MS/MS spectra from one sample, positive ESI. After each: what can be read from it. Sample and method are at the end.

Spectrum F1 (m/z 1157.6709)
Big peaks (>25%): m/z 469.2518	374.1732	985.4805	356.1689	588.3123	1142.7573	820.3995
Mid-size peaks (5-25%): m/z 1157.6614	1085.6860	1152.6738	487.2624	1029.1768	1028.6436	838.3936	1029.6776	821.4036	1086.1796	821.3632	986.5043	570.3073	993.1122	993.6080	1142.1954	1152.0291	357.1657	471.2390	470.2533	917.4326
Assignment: Likely multiply charged ion. This ion alone may not settle the call. Confidence 0.90. The spectrum may be mixed. RT = 2.6 min Energy setting: 20.

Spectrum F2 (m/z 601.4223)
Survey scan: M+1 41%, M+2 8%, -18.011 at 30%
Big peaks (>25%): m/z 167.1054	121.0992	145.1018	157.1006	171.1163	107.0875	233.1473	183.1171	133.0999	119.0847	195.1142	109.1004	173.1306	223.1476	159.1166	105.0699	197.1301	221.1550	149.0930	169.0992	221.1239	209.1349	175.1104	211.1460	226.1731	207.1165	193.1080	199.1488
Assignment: Composition C40H57O4+; not identified further. A better scan would help confirm this. RT = 2.6 min Energy setting: 20.

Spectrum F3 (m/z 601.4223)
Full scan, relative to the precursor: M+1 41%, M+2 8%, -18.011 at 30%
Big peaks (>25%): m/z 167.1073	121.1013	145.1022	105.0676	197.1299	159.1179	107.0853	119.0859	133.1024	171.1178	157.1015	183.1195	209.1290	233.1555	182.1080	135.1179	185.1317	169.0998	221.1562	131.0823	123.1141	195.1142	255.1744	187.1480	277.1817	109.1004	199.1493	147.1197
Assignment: Composition C40H57O4+; not identified further. A better scan would help confirm this. RT = 2.6 min Energy setting: 20.

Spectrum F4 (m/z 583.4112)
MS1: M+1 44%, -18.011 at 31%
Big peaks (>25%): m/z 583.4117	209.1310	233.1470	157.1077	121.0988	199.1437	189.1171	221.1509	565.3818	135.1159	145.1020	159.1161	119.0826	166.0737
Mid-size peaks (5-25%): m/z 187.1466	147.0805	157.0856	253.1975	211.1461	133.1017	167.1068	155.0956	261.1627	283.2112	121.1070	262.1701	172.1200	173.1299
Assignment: Composition C40H55O3+; not identified further. This ion alone may not settle the call. Some main peaks are unassigned, so the spectrum may be mixed. RT = 2.6 min Energy setting: 20.

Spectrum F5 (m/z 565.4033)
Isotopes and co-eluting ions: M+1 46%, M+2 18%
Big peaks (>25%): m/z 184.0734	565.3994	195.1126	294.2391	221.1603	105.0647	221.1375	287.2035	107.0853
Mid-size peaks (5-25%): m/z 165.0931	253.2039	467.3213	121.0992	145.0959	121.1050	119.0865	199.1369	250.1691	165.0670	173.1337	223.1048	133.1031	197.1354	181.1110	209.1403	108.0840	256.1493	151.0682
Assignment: Small ions: 107.0853 C8H11+. RT = 2.6 min Energy setting: 20.

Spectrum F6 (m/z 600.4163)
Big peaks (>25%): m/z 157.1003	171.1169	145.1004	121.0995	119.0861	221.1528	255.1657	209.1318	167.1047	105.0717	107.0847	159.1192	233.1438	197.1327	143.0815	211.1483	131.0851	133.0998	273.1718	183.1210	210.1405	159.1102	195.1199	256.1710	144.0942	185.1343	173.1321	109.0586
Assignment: Small ions: 173.1321 C13H17+, 171.1169 C13H15+, 145.1004 C11H13+, 143.0815 C6H11N2O2+, 131.0851 C10H11+, 119.0861 C9H11+, 107.0847 C8H11+. RT = 2.6 min Energy setting: 20.

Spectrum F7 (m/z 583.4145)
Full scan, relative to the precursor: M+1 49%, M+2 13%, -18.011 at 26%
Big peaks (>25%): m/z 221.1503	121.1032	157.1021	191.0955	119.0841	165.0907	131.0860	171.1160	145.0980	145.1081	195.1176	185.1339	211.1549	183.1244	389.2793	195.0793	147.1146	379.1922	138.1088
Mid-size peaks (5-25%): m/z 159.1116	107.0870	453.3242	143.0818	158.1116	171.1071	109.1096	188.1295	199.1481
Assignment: Tentative composition C40H55O3+. Some main peaks are unassigned, so the spectrum may be mixed. RT = 2.6 min Energy setting: 20.

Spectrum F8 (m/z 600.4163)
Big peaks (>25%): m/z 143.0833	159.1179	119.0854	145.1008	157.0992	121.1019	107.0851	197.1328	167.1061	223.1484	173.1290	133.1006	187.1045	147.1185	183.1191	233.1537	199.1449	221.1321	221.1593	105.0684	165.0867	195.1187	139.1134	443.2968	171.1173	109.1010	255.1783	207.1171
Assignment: Small ions: 171.1173 C13H15+, 145.1008 C11H13+, 133.1006 C10H13+, 119.0854 C9H11+, 109.1010 C8H13+, 107.0851 C8H11+. RT = 2.6 min Energy setting: 20.

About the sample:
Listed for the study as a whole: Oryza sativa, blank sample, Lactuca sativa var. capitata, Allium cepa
Instrument: Waters Xevo G2 Q-Tof
Sample: growth med: soil (promix and vermiculite); cultivar: Naga tougan; organism: Benincasa hispida
Project: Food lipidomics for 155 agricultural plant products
